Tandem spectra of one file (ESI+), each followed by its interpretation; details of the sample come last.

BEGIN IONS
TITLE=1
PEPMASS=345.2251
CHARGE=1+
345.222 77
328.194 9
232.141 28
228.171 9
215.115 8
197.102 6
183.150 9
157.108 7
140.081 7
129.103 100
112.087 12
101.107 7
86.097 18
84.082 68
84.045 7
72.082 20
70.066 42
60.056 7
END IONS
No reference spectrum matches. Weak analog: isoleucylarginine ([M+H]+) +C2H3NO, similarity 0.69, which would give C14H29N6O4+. Tentative formulas, best first: C14H29N6O4+ (86% of fragment height). If right, neutral C14H28N6O4, [M+H]+. Assuming C14H29N6O4+: fragment formulas: 232.141 C8H18N5O3+, 228.171 C11H22N3O2+, 215.115 C8H15N4O3+, 183.150 C10H19N2O+, 129.103 C6H13N2O+, 112.087 C5H10N3+, 101.107 C5H13N2+, 86.097 C5H12N+, 84.082 C5H10N+, 84.045 C4H6NO+, 72.082 C4H10N+, 70.066 C4H8N+. tR 0.4 min.

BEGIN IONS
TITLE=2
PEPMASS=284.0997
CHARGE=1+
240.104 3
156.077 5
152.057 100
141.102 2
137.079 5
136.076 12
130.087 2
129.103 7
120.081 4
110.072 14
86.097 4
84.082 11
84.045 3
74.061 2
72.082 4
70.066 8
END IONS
Tentatively Guanosine, Nc1nc2c(ncn2C2OC(CO)C(O)C2O)c(=O)[nH]1 (C10H13N5O5, [M+H]+). tR 0.4 min.
Assigned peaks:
  156.077: C6H10N3O2+ loss of C4H4N2O3
  152.057: C5H6N5O+ loss of C5H8O4
  136.076: C8H10NO+ loss of C2H4N4O4
  110.072: C5H8N3+ loss of C5H6N2O5
  84.082: C5H10N+
  72.082: C4H10N+
  70.066: C4H8N+
Chance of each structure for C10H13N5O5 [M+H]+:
  Guanosine, Nc1nc2c(ncn2C2OC(CO)C(O)C2O)c(=O)[nH]1: 64%
  not listed: 36%

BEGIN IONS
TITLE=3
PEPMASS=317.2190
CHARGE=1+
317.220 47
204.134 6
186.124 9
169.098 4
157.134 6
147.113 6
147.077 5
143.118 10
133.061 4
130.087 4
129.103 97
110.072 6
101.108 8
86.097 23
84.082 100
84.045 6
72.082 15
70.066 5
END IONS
Tentatively isoleucylglycyllysine, CCC(C)C(N)C(=O)NCC(=O)NC(CCCCN)C(=O)O or a related isomer (C14H28N4O4, [M+H]+). tR 0.4 min.
Assigned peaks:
  317.220: precursor
  204.134: C8H18N3O3+ loss of C6H11NO
  186.124: C8H16N3O2+ loss of C6H13NO2
  169.098: C8H13N2O2+ loss of C6H16N2O2
  157.134: C8H17N2O+ loss of C6H12N2O3
  147.113: C6H15N2O2+ loss of C8H14N2O2
  147.077: C5H11N2O3+ loss of C9H18N2O
  143.118: C7H15N2O+ loss of C7H14N2O3
  133.061: C4H9N2O3+ loss of C10H20N2O
  130.087: C6H12NO2+ loss of C8H17N3O2
  129.103: C6H13N2O+ loss of C8H16N2O3
  110.072: C5H8N3+
  101.108: C5H13N2+
  86.097: C5H12N+
  84.082: C5H10N+
  84.045: C4H6NO+
  72.082: C4H10N+
  70.066: C4H8N+
Chance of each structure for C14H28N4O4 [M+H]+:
  leucylglycyllysine, CC(C)CC(N)C(=O)NCC(=O)NC(CCCCN)C(=O)O: 15%
  isoleucylglycyllysine, CCC(C)C(N)C(=O)NCC(=O)NC(CCCCN)C(=O)O: 6%
  not listed: 79%

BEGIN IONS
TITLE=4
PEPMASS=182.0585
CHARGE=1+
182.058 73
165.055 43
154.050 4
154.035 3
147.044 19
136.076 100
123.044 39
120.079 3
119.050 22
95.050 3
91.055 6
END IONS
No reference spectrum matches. No confident formula. Low-mass fragments fit 123.044 C7H7O2+, 91.055 C7H7+. tR 0.3 min.

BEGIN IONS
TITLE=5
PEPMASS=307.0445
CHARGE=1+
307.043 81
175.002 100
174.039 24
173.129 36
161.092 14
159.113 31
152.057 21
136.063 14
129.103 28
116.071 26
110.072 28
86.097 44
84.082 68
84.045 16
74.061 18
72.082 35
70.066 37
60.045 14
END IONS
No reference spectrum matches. No confident formula. Mass differences fit C5H8O4 to 175.002. Low-mass fragments fit 136.063 C5H6N5+, 116.071 C5H10NO2+, 110.072 C5H8N3+, 86.097 C5H12N+, 84.082 C5H10N+, 84.045 C4H6NO+, 74.061 C3H8NO+, 72.082 C4H10N+, 70.066 C4H8N+, 60.045 C2H6NO+. Commonly read as 110.072 (histidine immonium), 86.097 (leucine or isoleucine immonium), 84.082 (lysine or pipecolate immonium), though other structures fit. tR 0.4 min.

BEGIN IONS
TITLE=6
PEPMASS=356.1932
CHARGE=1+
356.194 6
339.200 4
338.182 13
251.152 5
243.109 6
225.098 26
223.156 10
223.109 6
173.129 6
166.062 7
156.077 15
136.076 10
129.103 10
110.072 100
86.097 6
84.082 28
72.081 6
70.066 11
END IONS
Tentatively CCC(C)C(NC(=O)C(CO)NC(=O)C(N)Cc1cnc[nH]1)C(=O)O or a related isomer (C15H25N5O5, [M+H]+). tR 0.4 min.
Assigned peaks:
  356.194: precursor
  338.182: C15H24N5O4+ loss of H2O
  251.152: C12H19N4O2+ loss of C3H7NO3
  243.109: C9H15N4O4+ loss of C6H11NO
  223.156: C11H19N4O+ loss of C4H7NO4
  223.109: C11H15N2O3+ loss of C4H11N3O2
  173.129: C8H17N2O2+ loss of C7H9N3O3
  166.062: C7H8N3O2+ loss of C8H18N2O3
  156.077: C6H10N3O2+
  136.076: C8H10NO+
  129.103: C6H13N2O+
  110.072: C5H8N3+
  86.097: C5H12N+
  84.082: C5H10N+
  72.081: C4H10N+
  70.066: C4H8N+

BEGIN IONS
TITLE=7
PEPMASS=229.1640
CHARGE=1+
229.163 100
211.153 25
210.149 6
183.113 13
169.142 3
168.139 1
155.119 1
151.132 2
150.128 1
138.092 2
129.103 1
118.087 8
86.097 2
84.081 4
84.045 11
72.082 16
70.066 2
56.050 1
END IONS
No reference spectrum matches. No confident formula. Mass differences fit C2H4O2 to 169.142. Low-mass fragments fit 118.087 C5H12NO2+, 86.097 C5H12N+, 72.082 C4H10N+. tR 0.3 min.

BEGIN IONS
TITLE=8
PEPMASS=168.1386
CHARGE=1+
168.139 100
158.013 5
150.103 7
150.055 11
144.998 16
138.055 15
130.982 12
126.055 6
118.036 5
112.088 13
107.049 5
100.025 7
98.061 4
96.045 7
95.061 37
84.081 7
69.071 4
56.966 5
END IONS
Tentative composition C10H18NO+. tR 0.4 min.

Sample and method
Organism or sample type: Homo sapiens
Acquired on: Q Exactive
Treatment: anti-inflammatory diet
Method: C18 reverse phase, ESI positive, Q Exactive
Material: feces
Clinical group: rheumatoid arthritis
Extract: methanol-water (1:1)
Time: visit T3
Dataset: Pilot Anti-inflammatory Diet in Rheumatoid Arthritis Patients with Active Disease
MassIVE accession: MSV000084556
